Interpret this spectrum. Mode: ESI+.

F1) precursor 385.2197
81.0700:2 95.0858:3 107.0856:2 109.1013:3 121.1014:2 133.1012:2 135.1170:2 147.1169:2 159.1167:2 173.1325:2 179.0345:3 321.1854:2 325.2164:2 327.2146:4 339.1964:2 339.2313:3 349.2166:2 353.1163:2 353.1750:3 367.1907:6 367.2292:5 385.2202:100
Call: Tentative composition C18H34NaO7+. Another ion of the same compound would help confirm this. RT = 17.7 min

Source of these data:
MS platform: Q Exactive HF
Study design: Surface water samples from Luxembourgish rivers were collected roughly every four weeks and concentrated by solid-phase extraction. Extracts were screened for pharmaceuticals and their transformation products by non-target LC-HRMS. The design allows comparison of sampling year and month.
Material: river surface water
Extract: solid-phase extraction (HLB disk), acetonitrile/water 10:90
Method: LC-HRMS Q Exactive HF, positive mode
Setting: river, Luxembourg monitoring
Dataset: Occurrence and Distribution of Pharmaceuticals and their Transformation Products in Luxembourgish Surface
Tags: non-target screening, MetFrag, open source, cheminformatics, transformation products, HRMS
